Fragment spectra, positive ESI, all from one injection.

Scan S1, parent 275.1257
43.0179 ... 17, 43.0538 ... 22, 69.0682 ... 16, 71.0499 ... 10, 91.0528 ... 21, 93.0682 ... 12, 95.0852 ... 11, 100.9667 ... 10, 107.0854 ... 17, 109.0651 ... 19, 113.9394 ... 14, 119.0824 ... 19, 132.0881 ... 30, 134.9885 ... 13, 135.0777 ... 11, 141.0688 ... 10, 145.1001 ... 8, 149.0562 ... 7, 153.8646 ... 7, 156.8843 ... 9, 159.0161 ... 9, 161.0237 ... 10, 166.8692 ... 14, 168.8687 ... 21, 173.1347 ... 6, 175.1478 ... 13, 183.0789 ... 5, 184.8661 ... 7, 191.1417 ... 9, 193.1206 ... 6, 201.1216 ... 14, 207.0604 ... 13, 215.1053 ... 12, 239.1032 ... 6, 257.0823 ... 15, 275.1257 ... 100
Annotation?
Best ion formula, uncertain: C14H20NaO4+.

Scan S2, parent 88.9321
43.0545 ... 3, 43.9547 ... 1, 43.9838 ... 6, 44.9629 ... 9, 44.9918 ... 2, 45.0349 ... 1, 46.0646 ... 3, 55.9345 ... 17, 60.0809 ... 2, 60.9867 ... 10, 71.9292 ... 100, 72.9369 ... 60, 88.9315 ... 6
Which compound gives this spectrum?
Reads as inorganic or metal-containing ion. (p = 0.80).

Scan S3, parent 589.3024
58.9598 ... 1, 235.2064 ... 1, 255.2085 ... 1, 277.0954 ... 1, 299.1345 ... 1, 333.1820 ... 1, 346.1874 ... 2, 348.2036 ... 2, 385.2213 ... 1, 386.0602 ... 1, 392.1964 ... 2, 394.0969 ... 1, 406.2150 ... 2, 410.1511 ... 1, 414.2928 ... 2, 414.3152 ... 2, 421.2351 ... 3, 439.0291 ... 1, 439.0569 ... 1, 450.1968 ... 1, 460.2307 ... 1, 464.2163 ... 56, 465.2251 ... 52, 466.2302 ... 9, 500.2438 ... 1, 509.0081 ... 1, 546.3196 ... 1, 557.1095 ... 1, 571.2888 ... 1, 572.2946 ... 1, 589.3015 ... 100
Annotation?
Likely formula C33H40N4O6 ([M+H]+, ion C33H41N4O6+). Likely class: Tetrapyrroles and derivatives. (p = 0.83).
Assigned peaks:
464.2163 = C26H30N3O5+
589.3015 = C33H41N4O6+ (precursor)
Structure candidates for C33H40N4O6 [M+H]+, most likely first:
CC=C1C(=CC2=NC(=Cc3[nH]c(CC4NC(=O)C(CC)=C4C)c(C)c3CCC(=O)O)C(CCC(=O)O)=C2C)NC(=O)C1C (in silico), p=0.13
none of these, p=0.87

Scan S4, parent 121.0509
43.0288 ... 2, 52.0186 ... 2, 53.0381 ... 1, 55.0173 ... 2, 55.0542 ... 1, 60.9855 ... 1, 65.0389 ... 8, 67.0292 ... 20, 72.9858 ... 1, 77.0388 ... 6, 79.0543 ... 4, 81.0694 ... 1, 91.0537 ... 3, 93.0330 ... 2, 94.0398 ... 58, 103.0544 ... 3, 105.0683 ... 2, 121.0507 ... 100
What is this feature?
Likely Purine, c1ncc2nc[nH]c2n1 (C5H4N4, [M+H]+). (p = 0.83).
Assigned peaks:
67.0292 = C3H3N2+
94.0398 = C4H4N3+
121.0507 = C5H5N4+ (precursor)
Structure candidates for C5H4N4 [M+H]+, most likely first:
Purine, c1ncc2nc[nH]c2n1, p=0.83
none of these, p=0.17

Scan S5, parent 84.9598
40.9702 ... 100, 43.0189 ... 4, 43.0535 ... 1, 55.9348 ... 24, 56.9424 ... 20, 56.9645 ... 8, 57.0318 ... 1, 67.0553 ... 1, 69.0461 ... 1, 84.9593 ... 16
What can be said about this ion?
Reads as inorganic or metal-containing ion. (p = 0.80).

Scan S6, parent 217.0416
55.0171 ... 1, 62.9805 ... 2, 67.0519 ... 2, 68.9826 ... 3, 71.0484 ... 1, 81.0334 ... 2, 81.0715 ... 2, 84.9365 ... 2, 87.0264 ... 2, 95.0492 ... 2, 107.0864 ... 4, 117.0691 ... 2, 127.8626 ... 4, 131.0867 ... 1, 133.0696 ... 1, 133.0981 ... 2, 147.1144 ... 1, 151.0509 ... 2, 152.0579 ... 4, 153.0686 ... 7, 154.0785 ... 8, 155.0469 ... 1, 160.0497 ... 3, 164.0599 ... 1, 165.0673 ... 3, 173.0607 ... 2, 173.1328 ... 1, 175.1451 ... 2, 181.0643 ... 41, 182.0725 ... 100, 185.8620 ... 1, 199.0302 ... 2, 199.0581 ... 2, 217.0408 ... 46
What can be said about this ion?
Best ion formula, uncertain: C13H10ClO+. The call may need more than this one scan. (p = 0.83).
Assigned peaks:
181.0643 = C13H9O+
182.0725 = C13H10O+•
217.0408 = C13H10ClO+ (precursor)

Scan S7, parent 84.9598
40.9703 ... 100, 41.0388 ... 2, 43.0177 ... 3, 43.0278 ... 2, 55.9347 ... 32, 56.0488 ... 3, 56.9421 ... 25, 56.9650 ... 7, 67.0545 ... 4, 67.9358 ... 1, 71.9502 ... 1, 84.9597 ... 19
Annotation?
Reads as inorganic or metal-containing ion. (p = 0.80).

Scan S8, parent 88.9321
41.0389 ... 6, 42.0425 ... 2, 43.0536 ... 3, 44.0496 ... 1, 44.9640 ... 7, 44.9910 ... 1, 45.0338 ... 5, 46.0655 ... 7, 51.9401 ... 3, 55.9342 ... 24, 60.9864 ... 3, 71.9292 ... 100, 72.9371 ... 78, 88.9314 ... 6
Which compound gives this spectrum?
Reads as inorganic or metal-containing ion. (p = 0.80).

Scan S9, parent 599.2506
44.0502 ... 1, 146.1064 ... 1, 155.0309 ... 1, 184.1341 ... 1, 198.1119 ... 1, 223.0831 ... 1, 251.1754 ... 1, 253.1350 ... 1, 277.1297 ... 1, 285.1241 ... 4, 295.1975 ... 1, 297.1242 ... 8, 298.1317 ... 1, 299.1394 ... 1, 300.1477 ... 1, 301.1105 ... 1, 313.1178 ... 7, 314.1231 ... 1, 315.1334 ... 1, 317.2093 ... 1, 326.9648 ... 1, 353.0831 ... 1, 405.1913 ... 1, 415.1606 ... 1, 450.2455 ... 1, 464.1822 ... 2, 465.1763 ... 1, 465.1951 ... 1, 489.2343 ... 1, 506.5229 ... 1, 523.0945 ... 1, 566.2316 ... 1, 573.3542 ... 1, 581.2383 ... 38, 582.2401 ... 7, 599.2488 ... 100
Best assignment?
Likely formula C33H34N4O7 ([M+H]+, ion C33H35N4O7+). Likely class: Tetrapyrroles and derivatives. (p = 0.88).
Assigned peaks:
285.1241 = C16H17N2O3+
297.1242 = C17H17N2O3+
313.1178 = C17H17N2O4+
581.2383 = C33H33N4O6+
599.2488 = C33H35N4O7+ (precursor)

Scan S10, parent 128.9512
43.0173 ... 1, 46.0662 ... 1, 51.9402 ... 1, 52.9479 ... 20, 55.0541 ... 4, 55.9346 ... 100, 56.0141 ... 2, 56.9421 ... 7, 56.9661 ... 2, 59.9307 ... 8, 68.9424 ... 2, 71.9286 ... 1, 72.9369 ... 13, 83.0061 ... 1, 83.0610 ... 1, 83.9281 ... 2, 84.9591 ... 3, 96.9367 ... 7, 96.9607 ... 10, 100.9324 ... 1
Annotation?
Reads as inorganic or metal-containing ion. (p = 0.80).

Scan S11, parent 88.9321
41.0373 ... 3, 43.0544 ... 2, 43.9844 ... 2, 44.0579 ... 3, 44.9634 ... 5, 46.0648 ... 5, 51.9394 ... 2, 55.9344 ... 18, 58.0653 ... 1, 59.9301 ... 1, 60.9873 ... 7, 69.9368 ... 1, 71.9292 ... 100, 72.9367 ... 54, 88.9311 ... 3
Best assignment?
Reads as inorganic or metal-containing ion. (p = 0.80).

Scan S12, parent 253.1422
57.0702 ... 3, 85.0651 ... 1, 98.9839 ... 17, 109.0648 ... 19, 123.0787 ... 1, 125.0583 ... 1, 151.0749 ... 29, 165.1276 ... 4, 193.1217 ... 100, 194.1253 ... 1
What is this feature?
Best ion formula, uncertain: C14H21O4+. (p = 0.72).
Assigned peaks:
109.0648 = C7H9O+
151.0749 = C9H11O2+
193.1217 = C12H17O2+

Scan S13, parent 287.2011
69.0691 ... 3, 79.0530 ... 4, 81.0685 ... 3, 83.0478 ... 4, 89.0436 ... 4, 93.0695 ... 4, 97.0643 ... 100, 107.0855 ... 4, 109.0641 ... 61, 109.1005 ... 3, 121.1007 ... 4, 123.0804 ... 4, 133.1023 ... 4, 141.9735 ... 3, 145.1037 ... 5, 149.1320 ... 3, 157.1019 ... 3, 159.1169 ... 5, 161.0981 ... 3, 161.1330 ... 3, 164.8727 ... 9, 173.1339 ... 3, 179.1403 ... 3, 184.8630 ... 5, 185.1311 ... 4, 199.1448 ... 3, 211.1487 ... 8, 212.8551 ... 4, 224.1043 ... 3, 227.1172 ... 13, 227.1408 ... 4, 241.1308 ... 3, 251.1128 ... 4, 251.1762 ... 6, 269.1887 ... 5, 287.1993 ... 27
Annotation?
Tentatively 4-Androstene-3,17-dione, CC12CCC3C(CCC4=CC(=O)CCC43C)C1CCC2=O (C19H26O2, [M+H]+). Likely class: Steroids and steroid derivatives. (p = 0.59).
Assigned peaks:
97.0643 = C6H9O+
109.0641 = C7H9O+
123.0804 = C8H11O+
159.1169 = C12H15+
211.1487 = C16H19+
269.1887 = C19H25O+
287.1993 = C19H27O2+ (precursor)
Structure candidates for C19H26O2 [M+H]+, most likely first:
4-Androstene-3,17-dione, CC12CCC3C(CCC4=CC(=O)CCC43C)C1CCC2=O, p=0.59
CC1C(=O)CCC2C1CC1C2CCC2=CC(=O)CCC21C, p=0.04
none of these, p=0.37

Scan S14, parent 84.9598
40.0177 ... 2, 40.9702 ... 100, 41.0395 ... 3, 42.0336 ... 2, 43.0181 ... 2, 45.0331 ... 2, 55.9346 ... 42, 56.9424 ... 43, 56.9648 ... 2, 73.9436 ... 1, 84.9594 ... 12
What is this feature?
Reads as inorganic or metal-containing ion. (p = 0.80).

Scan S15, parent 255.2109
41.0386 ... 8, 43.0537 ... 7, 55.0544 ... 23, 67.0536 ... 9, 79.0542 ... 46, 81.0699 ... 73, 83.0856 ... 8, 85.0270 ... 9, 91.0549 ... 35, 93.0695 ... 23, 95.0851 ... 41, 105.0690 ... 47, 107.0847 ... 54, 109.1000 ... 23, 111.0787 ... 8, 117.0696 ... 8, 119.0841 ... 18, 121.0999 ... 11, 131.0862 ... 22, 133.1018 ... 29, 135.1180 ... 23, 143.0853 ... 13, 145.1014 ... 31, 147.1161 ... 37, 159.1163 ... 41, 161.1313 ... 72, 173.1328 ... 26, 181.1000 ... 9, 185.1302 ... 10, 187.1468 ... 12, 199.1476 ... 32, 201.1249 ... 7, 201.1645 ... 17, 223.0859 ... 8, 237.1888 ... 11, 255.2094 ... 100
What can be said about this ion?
Best ion formula, uncertain: C19H27+. (p = 0.84).
Assigned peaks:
41.0386 = C3H5+
43.0537 = C3H7+
55.0544 = C4H7+
67.0536 = C5H7+
79.0542 = C6H7+
81.0699 = C6H9+
83.0856 = C6H11+
91.0549 = C7H7+
93.0695 = C7H9+
95.0851 = C7H11+
105.0690 = C8H9+
107.0847 = C8H11+
117.0696 = C9H9+
131.0862 = C10H11+
133.1018 = C10H13+
143.0853 = C11H11+
145.1014 = C11H13+
147.1161 = C11H15+
159.1163 = C12H15+
161.1313 = C12H17+
173.1328 = C13H17+
199.1476 = C15H19+
201.1645 = C15H21+
255.2094 = C19H27+ (precursor)
Structure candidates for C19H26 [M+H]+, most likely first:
CC12C=CCC1C1CCC3=C=CCCC3(C)C1CC2, p=0.06
CC12C=CCC1C1CC=C3C=CCCC3(C)C1CC2, p=0.06
none of these, p=0.88

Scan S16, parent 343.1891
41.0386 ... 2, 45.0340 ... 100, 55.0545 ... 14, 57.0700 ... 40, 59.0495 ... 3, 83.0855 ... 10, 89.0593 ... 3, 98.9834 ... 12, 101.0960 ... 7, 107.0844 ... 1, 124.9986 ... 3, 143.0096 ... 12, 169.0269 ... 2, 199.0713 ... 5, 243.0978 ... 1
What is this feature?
[M+H]+ of C14H31O7P; a weak lead is 2-butoxyethyl bis(2-ethoxyethyl) phosphate, CCCCOCCOP(=O)(OCCOCC)OCCOCC or something close to it. Likely class: Organic phosphoric acids and derivatives. (p = 0.52).
Assigned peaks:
45.0340 = C2H5O+
55.0545 = C4H7+
57.0700 = C4H9+
83.0855 = C6H11+
98.9834 = H4O4P+
101.0960 = C6H13O+
143.0096 = C2H8O5P+
Structure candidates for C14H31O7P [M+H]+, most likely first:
bis(2-butoxyethyl) 2-hydroxyethyl phosphate, CCCCOCCOP(=O)(OCCO)OCCOCCCC, p=0.30
CCCCOCCOCCOP(=O)(O)OCCOCCCC (in silico), p=0.11
2-butoxyethyl bis(2-ethoxyethyl) phosphate, CCCCOCCOP(=O)(OCCOCC)OCCOCC, p=0.03
none of these, p=0.56

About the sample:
Organism: Homo sapiens
Acquired on: 6545 Q-TOF LC/MS
Dose: 40 uL injection
Project: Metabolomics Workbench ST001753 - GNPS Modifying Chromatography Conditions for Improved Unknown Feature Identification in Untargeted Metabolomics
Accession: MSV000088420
